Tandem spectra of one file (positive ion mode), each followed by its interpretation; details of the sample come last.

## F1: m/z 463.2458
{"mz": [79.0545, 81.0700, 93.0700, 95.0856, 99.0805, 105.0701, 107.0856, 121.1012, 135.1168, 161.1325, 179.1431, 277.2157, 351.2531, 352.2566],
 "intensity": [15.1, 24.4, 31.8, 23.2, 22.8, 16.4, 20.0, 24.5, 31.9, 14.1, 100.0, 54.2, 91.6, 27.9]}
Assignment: Small ions: 161.1325 C12H17+, 135.1168 C10H15+, 107.0856 C8H11+, 105.0701 C8H9+, 95.0856 C7H11+, 93.0700 C7H9+, 81.0700 C6H9+, 79.0545 C6H7+. Eluted at 4.6 min.

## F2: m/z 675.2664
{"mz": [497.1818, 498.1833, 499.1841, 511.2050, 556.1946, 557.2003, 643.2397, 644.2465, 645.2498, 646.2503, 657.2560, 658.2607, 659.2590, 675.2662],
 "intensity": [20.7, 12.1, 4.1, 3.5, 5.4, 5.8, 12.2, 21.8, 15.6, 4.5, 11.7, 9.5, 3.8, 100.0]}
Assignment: Formula candidates: C38H40N2NaO8+ 0.22. Precursor loses H2O to 657.2560, CH4O to 643.2397. Eluted at 4.6 min.

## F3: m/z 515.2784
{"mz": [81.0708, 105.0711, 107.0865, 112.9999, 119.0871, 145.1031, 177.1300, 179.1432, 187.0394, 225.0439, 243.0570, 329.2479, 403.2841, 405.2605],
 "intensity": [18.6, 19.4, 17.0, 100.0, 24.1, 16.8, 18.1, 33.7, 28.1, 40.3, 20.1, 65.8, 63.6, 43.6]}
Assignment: Small ions: 107.0865 C8H11+, 81.0708 C6H9+. Eluted at 4.6 min.

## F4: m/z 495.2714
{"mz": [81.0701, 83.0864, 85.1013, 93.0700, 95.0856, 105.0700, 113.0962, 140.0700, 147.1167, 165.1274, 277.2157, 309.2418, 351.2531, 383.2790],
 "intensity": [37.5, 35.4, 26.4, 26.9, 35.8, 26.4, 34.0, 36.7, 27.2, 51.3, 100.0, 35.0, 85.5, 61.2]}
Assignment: Formula candidates: C25H39N2O8+ 0.11. Small ions: 147.1167 C11H15+, 105.0700 C8H9+, 95.0856 C7H11+, 93.0700 C7H9+, 85.1013 C6H13+, 83.0864 C6H11+, 81.0701 C6H9+. Eluted at 4.6 min.

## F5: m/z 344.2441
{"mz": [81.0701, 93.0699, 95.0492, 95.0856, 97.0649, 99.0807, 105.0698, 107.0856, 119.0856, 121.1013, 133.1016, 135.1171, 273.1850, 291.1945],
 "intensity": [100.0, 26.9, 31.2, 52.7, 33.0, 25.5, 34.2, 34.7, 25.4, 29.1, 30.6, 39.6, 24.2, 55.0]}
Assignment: A weak lead: FA 18:3;O3, C18H30O5, [M+NH4]+. Eluted at 4.6 min.
Peak assignments: 81.0701: C6H9+ | 93.0699: C7H9+ | 95.0492: C6H7O+ | 95.0856: C7H11+ | 97.0649: C6H9O+ | 99.0807: C6H11O+ | 105.0698: C8H9+ | 107.0856: C8H11+ | 119.0856: C9H11+ | 133.1016: C10H13+ | 135.1171: C10H15+ | 273.1850: C18H25O2+ loss of H9NO3 | 291.1945: C18H27O3+ loss of 2 H2O + NH3

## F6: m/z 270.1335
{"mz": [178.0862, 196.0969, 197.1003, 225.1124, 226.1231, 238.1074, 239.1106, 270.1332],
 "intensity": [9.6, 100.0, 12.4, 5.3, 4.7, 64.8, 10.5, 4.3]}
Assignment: Best ion formula, uncertain: C13H20NO5+. Eluted at 4.6 min.
Peak assignments: 178.0862: C10H12NO2+ loss of C3H8O3 | 196.0969: C10H14NO3+ loss of C3H6O2 | 225.1124: C12H17O4+ loss of CH3NO | 238.1074: C12H16NO4+ loss of CH4O | 270.1332: C13H20NO5+ (precursor)

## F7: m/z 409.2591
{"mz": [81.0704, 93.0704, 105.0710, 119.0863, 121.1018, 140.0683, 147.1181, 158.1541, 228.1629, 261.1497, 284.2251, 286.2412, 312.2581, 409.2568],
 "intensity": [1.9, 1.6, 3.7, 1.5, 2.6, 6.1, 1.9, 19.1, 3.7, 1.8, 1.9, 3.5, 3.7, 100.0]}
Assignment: Best ion formula, uncertain: C23H37O6+. Eluted at 4.6 min.

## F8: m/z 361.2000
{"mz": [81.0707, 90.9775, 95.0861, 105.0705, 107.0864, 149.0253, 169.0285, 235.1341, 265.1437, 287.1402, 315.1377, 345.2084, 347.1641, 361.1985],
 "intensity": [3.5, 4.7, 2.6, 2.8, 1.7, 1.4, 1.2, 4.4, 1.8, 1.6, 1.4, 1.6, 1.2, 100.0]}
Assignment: The ion is C21H29O5+. This scan alone may not settle the call. Eluted at 4.6 min.

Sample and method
Species: Zea mays with Bacillus subtilis
MS platform: Q-Exactive
Preparation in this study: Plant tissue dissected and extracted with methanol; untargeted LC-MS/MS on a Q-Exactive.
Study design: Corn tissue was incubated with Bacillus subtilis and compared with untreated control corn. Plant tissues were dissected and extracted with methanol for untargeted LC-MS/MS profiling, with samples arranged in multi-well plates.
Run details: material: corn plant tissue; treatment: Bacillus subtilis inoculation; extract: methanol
Study: Corn-Bacillus Interaction V
